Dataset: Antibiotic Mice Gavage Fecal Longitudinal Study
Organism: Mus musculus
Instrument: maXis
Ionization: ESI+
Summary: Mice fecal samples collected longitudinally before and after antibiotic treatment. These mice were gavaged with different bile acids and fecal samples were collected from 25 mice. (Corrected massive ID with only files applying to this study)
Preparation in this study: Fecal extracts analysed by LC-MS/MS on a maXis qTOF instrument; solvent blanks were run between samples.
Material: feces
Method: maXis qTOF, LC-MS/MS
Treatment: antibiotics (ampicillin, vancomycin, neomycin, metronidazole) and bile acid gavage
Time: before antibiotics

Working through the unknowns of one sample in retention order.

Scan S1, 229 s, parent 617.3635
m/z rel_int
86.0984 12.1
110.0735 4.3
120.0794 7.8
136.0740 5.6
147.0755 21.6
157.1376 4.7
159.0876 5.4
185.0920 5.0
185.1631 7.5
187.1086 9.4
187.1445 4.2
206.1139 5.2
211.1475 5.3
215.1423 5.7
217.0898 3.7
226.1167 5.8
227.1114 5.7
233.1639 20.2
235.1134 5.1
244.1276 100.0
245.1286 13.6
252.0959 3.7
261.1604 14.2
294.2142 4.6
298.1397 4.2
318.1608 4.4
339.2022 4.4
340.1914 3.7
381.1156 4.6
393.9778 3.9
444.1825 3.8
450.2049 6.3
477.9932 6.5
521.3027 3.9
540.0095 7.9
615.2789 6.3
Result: Likely formula C31H48N6O7 ([M+H]+, ion C31H49N6O7+). A better scan would help confirm this.
Assigned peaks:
  381.1156 = C14H17N6O7+
  339.2022 = C16H27N4O4+
  298.1397 = C13H20N3O5+
  294.2142 = C11H28N5O4+
  261.1604 = C15H21N2O2+
  235.1134 = C6H15N6O4+
  233.1639 = C14H21N2O+
  227.1114 = C8H19O7+
  215.1423 = C15H19O+
  211.1475 = C16H19+
  206.1139 = C7H16N3O4+
  187.1445 = C9H19N2O2+
  187.1086 = C8H15N2O3+
  185.0920 = C8H13N2O3+
  159.0876 = C5H11N4O2+
  147.0755 = C5H11N2O3+

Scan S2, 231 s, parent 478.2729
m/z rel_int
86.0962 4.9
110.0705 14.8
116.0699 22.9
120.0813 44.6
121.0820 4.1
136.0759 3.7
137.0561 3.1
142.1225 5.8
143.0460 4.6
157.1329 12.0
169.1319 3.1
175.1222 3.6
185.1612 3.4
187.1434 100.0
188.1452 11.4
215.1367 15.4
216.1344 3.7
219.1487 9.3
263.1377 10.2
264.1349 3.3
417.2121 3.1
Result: Fragments with one fitting formula: 120.0813 C8H10N+, 116.0699 C5H10NO2+, 110.0705 C5H8N3+.

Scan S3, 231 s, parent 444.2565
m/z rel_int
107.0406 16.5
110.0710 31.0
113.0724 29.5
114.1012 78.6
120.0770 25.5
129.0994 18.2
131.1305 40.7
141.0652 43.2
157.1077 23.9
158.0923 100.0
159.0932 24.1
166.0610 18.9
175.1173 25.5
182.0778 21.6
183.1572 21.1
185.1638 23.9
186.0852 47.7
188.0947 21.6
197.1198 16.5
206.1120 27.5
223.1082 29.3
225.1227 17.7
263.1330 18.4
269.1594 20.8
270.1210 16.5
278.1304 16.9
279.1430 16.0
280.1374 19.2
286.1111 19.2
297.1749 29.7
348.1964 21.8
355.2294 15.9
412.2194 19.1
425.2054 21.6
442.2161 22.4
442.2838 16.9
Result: Fragments with one fitting formula: 157.1077 C6H13N4O+, 141.0652 C6H9N2O2+.

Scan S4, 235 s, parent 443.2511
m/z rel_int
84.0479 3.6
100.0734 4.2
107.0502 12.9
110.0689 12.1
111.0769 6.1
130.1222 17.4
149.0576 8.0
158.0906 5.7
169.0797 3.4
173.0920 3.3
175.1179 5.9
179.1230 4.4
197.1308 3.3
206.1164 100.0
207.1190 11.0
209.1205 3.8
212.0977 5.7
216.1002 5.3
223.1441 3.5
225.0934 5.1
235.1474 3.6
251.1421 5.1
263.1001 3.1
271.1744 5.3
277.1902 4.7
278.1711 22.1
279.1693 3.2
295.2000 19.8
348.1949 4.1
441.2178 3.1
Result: Best ion formula, uncertain: C25H35N2O5+. A better scan would help confirm this.
Structure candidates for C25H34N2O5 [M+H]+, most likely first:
  O=C(CCc1ccc(O)cc1)NCCCN(CCCCO)C(=O)CCc1ccc(O)cc1 (in silico): 0.11
  other: 0.89
Assigned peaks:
  348.1949 = C23H26NO2+ (loss of C2H9NO3)
  295.2000 = C16H27N2O3+ (loss of C9H8O2)
  277.1902 = C16H25N2O2+ (loss of C9H10O3)
  251.1421 = C18H19O+ (loss of C7H16N2O4)
  216.1002 = C13H14NO2+
  206.1164 = C12H16NO2+
  130.1222 = C7H16NO+

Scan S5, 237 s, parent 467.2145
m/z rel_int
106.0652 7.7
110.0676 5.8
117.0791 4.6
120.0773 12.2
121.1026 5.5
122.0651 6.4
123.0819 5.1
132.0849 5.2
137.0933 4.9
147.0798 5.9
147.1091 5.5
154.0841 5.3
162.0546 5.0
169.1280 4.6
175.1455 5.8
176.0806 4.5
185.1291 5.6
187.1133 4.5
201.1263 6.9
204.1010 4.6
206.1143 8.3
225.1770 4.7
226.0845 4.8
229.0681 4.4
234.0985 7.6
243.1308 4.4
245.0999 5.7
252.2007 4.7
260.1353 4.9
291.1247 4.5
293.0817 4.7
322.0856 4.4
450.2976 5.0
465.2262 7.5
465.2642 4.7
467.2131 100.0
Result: Likely formula C24H32N2O6 ([M+Na]+, ion C24H32N2NaO6+). This ion alone may not settle the call.
Assigned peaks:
  467.2131 = C24H32N2NaO6+ precursor
  245.0999 = C9H18NaO6+
  243.1308 = C9H20N2NaO4+
  229.0681 = C8H14NaO6+
  206.1143 = C10H17NNaO2+
  204.1010 = C12H14NO2+
  201.1263 = C14H17O+
  162.0546 = C9H8NO2+
  154.0841 = C6H13NNaO2+
  147.0798 = C10H11O+
  137.0933 = C7H14NaO+
  120.0773 = C6H11NNa+
  106.0652 = C7H8N+

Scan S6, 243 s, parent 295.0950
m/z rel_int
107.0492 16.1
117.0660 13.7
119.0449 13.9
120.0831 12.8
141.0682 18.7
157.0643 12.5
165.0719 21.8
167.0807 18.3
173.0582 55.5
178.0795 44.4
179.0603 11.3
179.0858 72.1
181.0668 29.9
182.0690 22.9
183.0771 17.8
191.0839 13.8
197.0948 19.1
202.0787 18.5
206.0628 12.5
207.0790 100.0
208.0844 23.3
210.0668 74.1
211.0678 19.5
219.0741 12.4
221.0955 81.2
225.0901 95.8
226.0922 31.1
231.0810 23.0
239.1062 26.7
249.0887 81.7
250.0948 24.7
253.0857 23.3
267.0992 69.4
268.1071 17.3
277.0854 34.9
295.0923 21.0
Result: Ion formula C18H15O4+; adduct and structure open.

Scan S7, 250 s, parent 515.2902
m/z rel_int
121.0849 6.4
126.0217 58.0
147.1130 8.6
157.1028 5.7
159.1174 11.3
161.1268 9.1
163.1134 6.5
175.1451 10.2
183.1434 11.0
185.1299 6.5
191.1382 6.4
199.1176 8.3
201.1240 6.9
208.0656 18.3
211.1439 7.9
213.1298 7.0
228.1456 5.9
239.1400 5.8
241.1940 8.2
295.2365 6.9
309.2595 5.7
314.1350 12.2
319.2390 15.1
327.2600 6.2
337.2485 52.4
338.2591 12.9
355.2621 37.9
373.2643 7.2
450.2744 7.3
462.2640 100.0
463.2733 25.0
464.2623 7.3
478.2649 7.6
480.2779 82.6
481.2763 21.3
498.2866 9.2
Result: Fragments with one fitting formula: 159.1174 C12H15+, 121.0849 C5H13O3+.

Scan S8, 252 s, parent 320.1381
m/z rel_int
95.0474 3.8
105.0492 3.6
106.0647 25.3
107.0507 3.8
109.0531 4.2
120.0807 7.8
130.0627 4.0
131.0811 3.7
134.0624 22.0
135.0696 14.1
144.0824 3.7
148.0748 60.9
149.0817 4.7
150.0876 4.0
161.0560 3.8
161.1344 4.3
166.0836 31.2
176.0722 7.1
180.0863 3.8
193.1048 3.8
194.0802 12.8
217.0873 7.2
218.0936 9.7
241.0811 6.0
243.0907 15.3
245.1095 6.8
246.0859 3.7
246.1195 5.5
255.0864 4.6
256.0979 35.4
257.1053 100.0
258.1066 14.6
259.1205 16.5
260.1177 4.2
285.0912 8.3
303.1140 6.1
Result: Ion formula C19H18N3O2+; adduct and structure open. A better scan would help confirm this.

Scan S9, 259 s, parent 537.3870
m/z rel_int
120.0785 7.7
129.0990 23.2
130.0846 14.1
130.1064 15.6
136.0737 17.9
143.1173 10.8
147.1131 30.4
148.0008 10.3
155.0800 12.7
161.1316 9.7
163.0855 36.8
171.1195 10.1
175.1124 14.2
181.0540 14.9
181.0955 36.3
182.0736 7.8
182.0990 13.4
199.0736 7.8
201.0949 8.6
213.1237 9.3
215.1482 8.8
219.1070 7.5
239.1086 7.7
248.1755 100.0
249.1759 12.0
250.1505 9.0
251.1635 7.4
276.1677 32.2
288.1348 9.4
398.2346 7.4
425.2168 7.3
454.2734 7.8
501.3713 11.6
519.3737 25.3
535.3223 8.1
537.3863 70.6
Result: Fragments with one fitting formula: 161.1316 C12H17+.

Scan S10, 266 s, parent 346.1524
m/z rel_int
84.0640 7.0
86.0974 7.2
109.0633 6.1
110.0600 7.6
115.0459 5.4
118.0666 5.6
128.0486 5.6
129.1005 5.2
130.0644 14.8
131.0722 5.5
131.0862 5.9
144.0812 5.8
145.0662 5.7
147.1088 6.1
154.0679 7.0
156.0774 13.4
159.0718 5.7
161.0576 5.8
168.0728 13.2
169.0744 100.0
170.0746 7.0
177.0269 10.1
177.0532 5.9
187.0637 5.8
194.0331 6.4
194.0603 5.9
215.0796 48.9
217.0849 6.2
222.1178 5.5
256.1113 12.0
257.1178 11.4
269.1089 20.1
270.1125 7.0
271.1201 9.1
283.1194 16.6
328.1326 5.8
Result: Best ion formula, uncertain: C21H20N3O2+. A better scan would help confirm this.

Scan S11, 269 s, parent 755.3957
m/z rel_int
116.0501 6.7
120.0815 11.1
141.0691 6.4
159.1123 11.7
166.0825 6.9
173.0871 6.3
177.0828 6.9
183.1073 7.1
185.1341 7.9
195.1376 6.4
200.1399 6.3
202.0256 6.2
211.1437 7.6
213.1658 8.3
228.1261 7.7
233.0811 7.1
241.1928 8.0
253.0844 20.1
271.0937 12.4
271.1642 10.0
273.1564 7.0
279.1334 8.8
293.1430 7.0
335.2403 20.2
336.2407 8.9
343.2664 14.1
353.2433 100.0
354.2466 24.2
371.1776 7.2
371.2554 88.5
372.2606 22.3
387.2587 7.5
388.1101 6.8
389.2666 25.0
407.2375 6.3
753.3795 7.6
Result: Fragments with one fitting formula: 141.0691 C11H9+, 120.0815 C8H10N+, 116.0501 C8H6N+.

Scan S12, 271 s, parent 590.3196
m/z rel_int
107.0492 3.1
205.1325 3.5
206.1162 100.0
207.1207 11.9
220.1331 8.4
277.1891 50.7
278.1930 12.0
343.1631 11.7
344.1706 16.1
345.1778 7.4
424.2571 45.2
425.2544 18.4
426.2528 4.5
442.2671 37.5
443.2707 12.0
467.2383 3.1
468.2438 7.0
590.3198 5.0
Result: Best ion formula, uncertain: C34H44N3O6+.
Structure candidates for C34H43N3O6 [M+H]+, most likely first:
  O=C(CCc1ccc(O)cc1)NCCCCN(CCCNC(=O)CCc1ccc(O)cc1)C(=O)CCc1ccc(O)cc1 (in silico): 0.14
  other: 0.86
Assigned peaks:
  590.3198 = C34H44N3O6+ precursor
  442.2671 = C25H36N3O4+ (loss of C9H8O2)
  426.2528 = C28H32N3O+ (loss of C6H12O5)
  425.2544 = C26H35NO4+•
  424.2571 = C25H34N3O3+ (loss of C9H10O3)
  344.1706 = C19H24N2O4+•
  343.1631 = C19H23N2O4+
  277.1891 = C16H25N2O2+
  220.1331 = C13H18NO2+
  206.1162 = C12H16NO2+

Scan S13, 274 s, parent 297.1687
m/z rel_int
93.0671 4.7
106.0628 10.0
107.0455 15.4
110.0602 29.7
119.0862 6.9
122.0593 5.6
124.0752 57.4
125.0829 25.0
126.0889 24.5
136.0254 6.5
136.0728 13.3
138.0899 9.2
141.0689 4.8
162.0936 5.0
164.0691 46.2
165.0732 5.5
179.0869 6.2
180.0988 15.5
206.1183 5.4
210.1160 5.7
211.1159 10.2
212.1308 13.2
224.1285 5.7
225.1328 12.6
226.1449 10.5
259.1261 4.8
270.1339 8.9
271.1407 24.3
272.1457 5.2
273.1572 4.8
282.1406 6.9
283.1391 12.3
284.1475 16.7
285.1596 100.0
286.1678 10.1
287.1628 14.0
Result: Fragments with one fitting formula: 119.0862 C9H11+, 110.0602 C6H8NO+.

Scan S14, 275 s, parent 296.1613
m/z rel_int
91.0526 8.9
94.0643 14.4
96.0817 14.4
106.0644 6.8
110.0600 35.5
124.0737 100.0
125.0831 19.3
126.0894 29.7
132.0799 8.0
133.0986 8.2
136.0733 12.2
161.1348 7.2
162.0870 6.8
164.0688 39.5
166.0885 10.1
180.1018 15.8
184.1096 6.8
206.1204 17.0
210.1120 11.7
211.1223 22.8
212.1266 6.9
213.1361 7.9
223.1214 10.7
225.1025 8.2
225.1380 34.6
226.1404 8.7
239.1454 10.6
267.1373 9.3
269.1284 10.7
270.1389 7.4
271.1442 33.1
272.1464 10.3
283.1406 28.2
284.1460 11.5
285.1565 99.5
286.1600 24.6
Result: Fragments with one fitting formula: 132.0799 C9H10N+, 106.0644 C7H8N+, 94.0643 C6H8N+.

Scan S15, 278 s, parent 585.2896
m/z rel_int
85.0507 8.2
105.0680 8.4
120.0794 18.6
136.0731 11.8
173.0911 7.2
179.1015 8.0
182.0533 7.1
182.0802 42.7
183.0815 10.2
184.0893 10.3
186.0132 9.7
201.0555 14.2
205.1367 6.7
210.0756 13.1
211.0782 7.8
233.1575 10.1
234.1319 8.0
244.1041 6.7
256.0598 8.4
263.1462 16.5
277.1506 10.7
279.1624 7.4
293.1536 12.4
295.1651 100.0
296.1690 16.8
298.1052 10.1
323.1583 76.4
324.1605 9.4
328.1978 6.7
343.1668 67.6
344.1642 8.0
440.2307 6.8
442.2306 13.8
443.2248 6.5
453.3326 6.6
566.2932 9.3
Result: Likely formula C30H40N4O8 ([M+H]+, ion C30H41N4O8+). A better scan would help confirm this.
Assigned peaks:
  440.2307 = C28H30N3O2+ (loss of C2H11NO6)
  344.1642 = C23H22NO2+
  328.1978 = C13H30NO8+
  323.1583 = C16H23N2O5+
  295.1651 = C15H23N2O4+
  293.1536 = C20H21O2+
  277.1506 = C10H21N4O5+
  256.0598 = C14H10NO4+
  210.0756 = C10H12NO4+
  201.0555 = C12H9O3+
  186.0132 = C5H4N3O5+
  182.0802 = C9H12NO3+
  179.1015 = C6H15N2O4+
  173.0911 = C7H13N2O3+

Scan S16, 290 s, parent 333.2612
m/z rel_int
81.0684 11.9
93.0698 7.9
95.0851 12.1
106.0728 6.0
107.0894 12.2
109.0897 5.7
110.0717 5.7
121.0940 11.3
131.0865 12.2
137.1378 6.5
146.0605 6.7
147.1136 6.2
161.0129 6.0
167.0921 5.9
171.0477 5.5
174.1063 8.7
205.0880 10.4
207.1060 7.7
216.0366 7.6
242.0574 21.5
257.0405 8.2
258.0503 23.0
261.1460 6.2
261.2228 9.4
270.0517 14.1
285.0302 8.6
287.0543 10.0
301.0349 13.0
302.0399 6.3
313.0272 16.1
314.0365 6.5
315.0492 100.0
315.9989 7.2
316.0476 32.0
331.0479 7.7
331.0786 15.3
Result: Fragments with one fitting formula: 95.0851 C7H11+, 93.0698 C7H9+.
